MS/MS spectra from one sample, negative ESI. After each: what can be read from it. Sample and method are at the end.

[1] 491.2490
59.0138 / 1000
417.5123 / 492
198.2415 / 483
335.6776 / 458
Ion formula probably C23H39O11-. A better scan would help confirm this. Some main peaks are unassigned, so the spectrum may be mixed. The spectrum may be mixed. It comes off at 16.0 min. Energy setting: 30.

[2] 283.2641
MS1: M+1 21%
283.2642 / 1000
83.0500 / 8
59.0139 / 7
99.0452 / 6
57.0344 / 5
C18H35O2-; most likely C18H36O2 as [M-H]-. No structure assigned. Estimated probability 0.71. It comes off at 16.0 min. Energy setting: 30.
Annotated peaks: 57.0344 = C3H5O-; 59.0139 = C2H3O2-; 83.0500 = C5H7O-; 99.0452 = C5H7O2-; 283.2642 = C18H35O2- precursor

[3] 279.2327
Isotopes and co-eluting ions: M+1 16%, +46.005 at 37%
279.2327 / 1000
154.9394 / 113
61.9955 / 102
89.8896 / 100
Composition C18H31O2-; not identified further. May be an in-source fragment. It comes off at 16.0 min. Energy setting: 30.

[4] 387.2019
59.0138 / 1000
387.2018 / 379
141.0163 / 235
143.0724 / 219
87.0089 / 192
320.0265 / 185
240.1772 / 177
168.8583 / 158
Composition C19H31O8-; not identified further. A better scan would help confirm this. Estimated probability 0.98. The spectrum may be mixed. It comes off at 16.0 min. Energy setting: 30.
Annotated peaks: 59.0138 = C2H3O2-; 87.0089 = C3H3O3-; 387.2018 = C19H31O8- precursor

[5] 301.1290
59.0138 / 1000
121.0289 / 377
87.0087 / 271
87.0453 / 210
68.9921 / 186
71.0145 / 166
Ion formula probably C14H21O7-. Estimated probability 0.68. The spectrum may be mixed. It comes off at 16.0 min. Energy setting: 30.
Annotated peaks: 59.0138 = C2H3O2-; 71.0145 = C3H3O2-; 87.0087 = C3H3O3-; 87.0453 = C4H7O2-; 121.0289 = C7H5O2-

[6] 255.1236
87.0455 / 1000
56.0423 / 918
Composition C13H19O5-; not identified further. A better scan would help confirm this. Estimated probability 0.94. The spectrum may be mixed. It comes off at 16.0 min. Energy setting: 30.
Annotated peaks: 87.0455 = C4H7O2-

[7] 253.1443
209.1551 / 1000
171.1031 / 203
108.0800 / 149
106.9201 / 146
C14H21O4-; most likely C14H22O4 as [M-H]-. No structure assigned. Estimated probability 0.82. The spectrum may be mixed. It comes off at 16.0 min. Energy setting: 30.
Annotated peaks: 171.1031 = C9H15O3-; 209.1551 = C13H21O2-
Structure candidates for C14H22O4 [M-H]-, most likely first: 0.26 C=C1C(=O)OC(CCCCCCCC)C1C(=O)O; 0.05 4-methyl-2-octyl-5-oxo-2H-furan-3-carboxylic acid, CCCCCCCCC1OC(=O)C(C)=C1C(=O)O; 0.69 none of these

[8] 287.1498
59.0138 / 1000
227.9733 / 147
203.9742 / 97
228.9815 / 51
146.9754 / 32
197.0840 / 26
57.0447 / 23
Ion formula probably C14H23O6-. Estimated probability 0.57. The spectrum may be mixed. It comes off at 16.0 min. Energy setting: 30.
Annotated peaks: 59.0138 = C2H3O2-

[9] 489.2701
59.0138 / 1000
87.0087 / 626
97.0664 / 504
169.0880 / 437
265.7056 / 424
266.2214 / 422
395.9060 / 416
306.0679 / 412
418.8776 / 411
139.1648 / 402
Ion formula probably C24H41O10-. A better scan would help confirm this. Estimated probability 0.85. The spectrum may be mixed. It comes off at 16.0 min. Energy setting: 30.
Annotated peaks: 59.0138 = C2H3O2-; 87.0087 = C3H3O3-; 97.0664 = C6H9O-; 169.0880 = C9H13O3-

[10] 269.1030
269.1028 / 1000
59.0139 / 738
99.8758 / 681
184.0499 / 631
Ion formula probably C13H17O6-. A better scan would help confirm this. The spectrum may be mixed. It comes off at 16.0 min. Energy setting: 30.

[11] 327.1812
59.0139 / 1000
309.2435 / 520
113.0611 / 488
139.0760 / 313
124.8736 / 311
Ion formula probably C17H27O6-. Estimated probability 0.64. The spectrum may be mixed. It comes off at 16.0 min. Energy setting: 30.
Annotated peaks: 59.0139 = C2H3O2-; 113.0611 = C6H9O2-; 139.0760 = C8H11O2-

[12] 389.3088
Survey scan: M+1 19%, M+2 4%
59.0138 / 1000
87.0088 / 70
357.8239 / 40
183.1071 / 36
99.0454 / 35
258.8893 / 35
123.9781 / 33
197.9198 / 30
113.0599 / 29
Tentative formulas, best first: C22H45O3S- (score 0.65, explains 57%). The first would be C22H46O3S as [M-H]-. Assuming C22H45O3S-: assigned ions: 87.0088 C3H3O3-, 59.0138 C2H3O2-. It comes off at 16.0 min. Energy setting: 30.

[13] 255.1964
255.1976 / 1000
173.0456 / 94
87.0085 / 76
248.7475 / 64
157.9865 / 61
Ion formula probably C15H27O3-. The spectrum may be mixed. It comes off at 16.0 min. Energy setting: 30.

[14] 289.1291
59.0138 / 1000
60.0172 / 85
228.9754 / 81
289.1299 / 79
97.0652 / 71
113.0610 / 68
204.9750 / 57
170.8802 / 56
Ion formula probably C13H21O7-. A better scan would help confirm this. Estimated probability 0.88. The spectrum may be mixed. It comes off at 16.0 min. Energy setting: 30.
Annotated peaks: 59.0138 = C2H3O2-; 97.0652 = C6H9O-; 113.0610 = C6H9O2-; 289.1299 = C13H21O7- precursor

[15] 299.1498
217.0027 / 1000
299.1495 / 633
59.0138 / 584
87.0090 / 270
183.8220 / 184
Composition C15H23O6-; not identified further. A better scan would help confirm this. The spectrum may be mixed. It comes off at 16.0 min. Energy setting: 30.

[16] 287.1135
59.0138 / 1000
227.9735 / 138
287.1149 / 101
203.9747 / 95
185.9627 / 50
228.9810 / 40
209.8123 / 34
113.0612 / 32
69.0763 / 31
Ion formula probably C13H19O7-. Estimated probability 0.56. The spectrum may be mixed. It comes off at 16.0 min. Energy setting: 30.
Annotated peaks: 59.0138 = C2H3O2-; 287.1149 = C13H19O7- precursor

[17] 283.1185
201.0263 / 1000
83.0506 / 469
Ion formula probably C14H19O6-. A better scan would help confirm this. The spectrum may be mixed. It comes off at 16.0 min. Energy setting: 30.

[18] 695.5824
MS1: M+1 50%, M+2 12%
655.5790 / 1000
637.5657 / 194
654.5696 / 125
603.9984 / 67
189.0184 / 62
Composition C42H79O7-; not identified further. A better scan would help confirm this. Some main peaks are unassigned, so the spectrum may be mixed. It comes off at 16.0 min. Energy setting: 30.

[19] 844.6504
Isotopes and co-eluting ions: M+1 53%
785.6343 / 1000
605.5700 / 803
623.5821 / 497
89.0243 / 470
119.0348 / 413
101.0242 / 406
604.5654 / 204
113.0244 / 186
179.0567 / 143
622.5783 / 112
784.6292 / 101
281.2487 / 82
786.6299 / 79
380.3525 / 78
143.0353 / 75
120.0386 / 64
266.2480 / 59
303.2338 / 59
C47H90NO11-; most likely C45H87NO9 as [M+CH3COO]-. No structure assigned. It comes off at 16.0 min. Energy setting: 30.

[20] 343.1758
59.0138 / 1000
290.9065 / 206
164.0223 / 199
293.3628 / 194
Ion formula probably C17H27O7-. Estimated probability 0.89. The spectrum may be mixed. It comes off at 16.0 min. Energy setting: 30.
Annotated peaks: 59.0138 = C2H3O2-

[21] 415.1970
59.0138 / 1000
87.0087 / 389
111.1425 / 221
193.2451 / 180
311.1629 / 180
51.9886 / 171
Composition C20H31O9-; not identified further. A better scan would help confirm this. Estimated probability 0.94. The spectrum may be mixed. It comes off at 16.0 min. Energy setting: 30.
Annotated peaks: 59.0138 = C2H3O2-; 87.0087 = C3H3O3-

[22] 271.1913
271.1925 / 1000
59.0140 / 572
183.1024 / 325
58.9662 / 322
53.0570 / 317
Ion formula probably C15H27O4-. Estimated probability 0.87. The spectrum may be mixed. It comes off at 16.0 min. Energy setting: 30.
Annotated peaks: 59.0140 = C2H3O2-; 183.1024 = C10H15O3-; 271.1925 = C15H27O4- precursor

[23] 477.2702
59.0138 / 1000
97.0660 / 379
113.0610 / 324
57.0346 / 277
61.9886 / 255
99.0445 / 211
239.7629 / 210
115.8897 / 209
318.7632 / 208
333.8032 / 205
Ion formula probably C23H41O10-. This ion alone may not settle the call. Estimated probability 0.64. The spectrum may be mixed. It comes off at 16.0 min. Energy setting: 30.
Annotated peaks: 57.0346 = C3H5O-; 59.0138 = C2H3O2-; 97.0660 = C6H9O-; 99.0445 = C5H7O2-; 113.0610 = C6H9O2-

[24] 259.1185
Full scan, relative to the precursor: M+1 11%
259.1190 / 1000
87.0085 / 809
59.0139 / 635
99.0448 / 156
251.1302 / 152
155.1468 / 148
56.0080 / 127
C12H19O6-; most likely C11H18O4 as [M+HCOO]-. No structure assigned. Estimated probability 0.79. It comes off at 16.0 min. Energy setting: 30.
Annotated peaks: 59.0139 = C2H3O2-; 87.0085 = C3H3O3-; 99.0448 = C5H7O2-; 259.1190 = C12H19O6- precursor

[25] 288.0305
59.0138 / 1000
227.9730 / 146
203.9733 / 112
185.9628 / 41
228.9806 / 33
Tentative formulas, best first: C11H12Cl2N3O2- (score 0.09, explains 82%). The spectrum may be mixed. It comes off at 16.0 min. Energy setting: 30.

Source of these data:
Sample origin: Caenorhabditis elegans
Instrument: Thermo Orbitrap ID-X Tribrid
This injection: material: whole worms (day 1 adults); method: negative mode lipidomics, C18; genotype: osm-8(dr170) mutant; medium: NGM plates with OP50, 51 mM NaCl; time: day 1 adult; chromatography: Reversed phase; Thermo Accucore Vanquish C18+ UHPLC (100 x 2.1mm, 1.5um)
Data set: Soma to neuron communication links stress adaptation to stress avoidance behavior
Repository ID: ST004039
